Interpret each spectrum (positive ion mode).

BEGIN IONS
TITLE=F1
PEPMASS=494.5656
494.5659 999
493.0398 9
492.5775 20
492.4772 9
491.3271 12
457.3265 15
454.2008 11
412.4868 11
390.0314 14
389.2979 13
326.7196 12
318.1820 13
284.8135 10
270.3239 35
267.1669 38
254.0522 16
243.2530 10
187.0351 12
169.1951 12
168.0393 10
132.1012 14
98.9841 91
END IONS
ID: Tentative composition C34H72N+. Retention time: 9.0 min.

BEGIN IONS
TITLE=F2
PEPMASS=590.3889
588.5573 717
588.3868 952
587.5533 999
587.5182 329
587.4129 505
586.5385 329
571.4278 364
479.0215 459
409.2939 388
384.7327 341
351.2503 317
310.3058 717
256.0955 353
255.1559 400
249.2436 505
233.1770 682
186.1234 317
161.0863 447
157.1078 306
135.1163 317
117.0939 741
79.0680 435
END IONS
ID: By mass alone: 157.1078 C6H13N4O+, 135.1163 C10H15+. Retention time: 9.0 min.

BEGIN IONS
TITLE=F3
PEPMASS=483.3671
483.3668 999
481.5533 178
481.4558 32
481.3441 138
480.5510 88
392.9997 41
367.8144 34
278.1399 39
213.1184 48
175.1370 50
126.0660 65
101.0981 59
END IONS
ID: Tentative composition C26H52NaO6+. A better scan would help confirm this. Retention time: 8.2 min.

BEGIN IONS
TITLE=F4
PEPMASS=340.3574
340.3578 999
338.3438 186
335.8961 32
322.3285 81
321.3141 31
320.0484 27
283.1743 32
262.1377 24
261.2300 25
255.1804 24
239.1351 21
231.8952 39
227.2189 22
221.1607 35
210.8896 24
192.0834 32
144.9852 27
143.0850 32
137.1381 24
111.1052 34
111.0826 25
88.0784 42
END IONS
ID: Tentative composition C22H46NO+. A better scan would help confirm this. Retention time: 9.0 min.

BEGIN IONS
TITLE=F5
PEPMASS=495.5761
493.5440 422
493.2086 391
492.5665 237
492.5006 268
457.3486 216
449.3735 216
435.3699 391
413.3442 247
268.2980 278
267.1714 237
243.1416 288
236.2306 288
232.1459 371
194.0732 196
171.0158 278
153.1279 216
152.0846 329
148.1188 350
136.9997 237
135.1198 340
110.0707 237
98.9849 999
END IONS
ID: By mass alone: 153.1279 C10H17O+, 110.0707 C5H8N3+. Commonly read as 110.0707 (histidine immonium), though other structures fit. Retention time: 8.7 min.

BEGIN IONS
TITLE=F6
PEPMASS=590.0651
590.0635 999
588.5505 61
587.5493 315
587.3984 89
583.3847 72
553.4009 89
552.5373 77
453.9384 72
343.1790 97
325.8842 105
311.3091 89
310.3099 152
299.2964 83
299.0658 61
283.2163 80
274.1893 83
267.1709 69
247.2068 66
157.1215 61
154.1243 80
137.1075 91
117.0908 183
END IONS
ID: Likely inorganic or metal-containing ion. A better scan would help confirm this. Retention time: 9.0 min.

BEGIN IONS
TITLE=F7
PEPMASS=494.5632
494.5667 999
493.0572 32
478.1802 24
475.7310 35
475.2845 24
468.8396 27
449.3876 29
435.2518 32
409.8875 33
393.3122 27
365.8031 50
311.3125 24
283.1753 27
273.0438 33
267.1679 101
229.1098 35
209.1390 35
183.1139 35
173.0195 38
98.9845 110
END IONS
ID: Tentative composition C34H72N+. A better scan would help confirm this. Retention time: 8.0 min.

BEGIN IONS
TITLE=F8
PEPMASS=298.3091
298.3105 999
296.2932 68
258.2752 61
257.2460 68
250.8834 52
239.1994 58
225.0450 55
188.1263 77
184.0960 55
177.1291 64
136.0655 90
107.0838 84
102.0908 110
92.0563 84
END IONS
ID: Tentative composition C19H40NO+. A better scan would help confirm this. Retention time: 8.0 min.

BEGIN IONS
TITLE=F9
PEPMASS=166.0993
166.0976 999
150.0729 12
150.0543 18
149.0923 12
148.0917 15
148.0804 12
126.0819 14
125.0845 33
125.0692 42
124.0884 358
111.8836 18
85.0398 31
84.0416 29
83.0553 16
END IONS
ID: Mass differences fit C2H2O to 124.0884. By mass alone: 85.0398 C3H5N2O+. Retention time: 9.0 min.

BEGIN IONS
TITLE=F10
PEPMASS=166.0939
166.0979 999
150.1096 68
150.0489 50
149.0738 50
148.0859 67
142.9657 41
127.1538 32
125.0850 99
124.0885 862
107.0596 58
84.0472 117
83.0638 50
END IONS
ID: No confident match or formula. Retention time: 8.3 min.

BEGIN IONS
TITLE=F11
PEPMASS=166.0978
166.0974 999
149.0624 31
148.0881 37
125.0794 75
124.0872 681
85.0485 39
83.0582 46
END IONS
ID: C8H12N3O+; most likely C8H11N3O as [M+H]+. No structure assigned. A better scan would help confirm this. Retention time: 8.1 min.
Possible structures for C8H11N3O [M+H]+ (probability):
  N-(2,5-dimethylpyrimidin-4-yl)acetamide, CC(=O)Nc1nc(C)ncc1C (in silico): 0.06
  N-(2,6-dimethylpyrimidin-4-yl)acetamide, CC(=O)Nc1cc(C)nc(C)n1 (in silico): 0.04
  N-(4,6-dimethylpyrimidin-2-yl)acetamide, CC(=O)Nc1nc(C)cc(C)n1: 0.04
  none of these: 0.86
Peak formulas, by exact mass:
  124.0872 C6H10N3+
  166.0974 precursor

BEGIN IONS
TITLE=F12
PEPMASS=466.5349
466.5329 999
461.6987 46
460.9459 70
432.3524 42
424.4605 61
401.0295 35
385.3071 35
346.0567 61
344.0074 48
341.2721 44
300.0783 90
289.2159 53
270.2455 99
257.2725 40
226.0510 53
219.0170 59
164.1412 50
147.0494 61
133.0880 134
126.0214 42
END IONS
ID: Tentative composition C32H68N+. Retention time: 8.5 min.

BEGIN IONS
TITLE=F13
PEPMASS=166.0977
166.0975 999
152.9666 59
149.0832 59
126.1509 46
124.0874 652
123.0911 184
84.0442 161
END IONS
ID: C8H12N3O+; most likely C8H11N3O as [M+H]+. No structure assigned. Retention time: 8.5 min.
Possible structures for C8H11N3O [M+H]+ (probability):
  N-(2,4-diaminophenyl)acetamide, CC(=O)Nc1ccc(N)cc1N: 0.06
  CC(=O)Nc1ccc(C)c(N)n1 (in silico): 0.05
  CC(=O)Nc1nc(N)ccc1C (in silico): 0.04
  CC(=O)Nc1cc(C)cc(N)n1 (in silico): 0.04
  none of these: 0.81
Peak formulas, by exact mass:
  84.0442 C4H6NO+
  123.0911 C7H11N2+
  124.0874 C6H10N3+
  166.0975 precursor

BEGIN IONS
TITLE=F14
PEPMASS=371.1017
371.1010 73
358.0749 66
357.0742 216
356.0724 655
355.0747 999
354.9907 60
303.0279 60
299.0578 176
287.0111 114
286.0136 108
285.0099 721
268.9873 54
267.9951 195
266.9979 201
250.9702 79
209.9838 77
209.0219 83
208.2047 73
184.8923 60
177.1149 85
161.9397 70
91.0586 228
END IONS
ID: Likely siloxane background ion. Retention time: 8.1 min.

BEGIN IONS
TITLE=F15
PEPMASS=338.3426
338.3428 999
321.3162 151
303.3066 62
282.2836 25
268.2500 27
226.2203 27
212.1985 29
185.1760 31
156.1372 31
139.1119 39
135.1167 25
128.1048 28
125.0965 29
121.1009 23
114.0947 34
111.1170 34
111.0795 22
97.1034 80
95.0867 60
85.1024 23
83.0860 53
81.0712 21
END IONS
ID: Tentatively the lipid FA 22:1 amide (C22H43NO, [M+H]+). Retention time: 8.4 min.

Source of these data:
Acquired on: maXis
Study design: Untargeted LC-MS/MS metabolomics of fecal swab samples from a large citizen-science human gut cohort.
Run details: run type: blank
Title: AmericanGut3K dataset
Keywords: Fecal
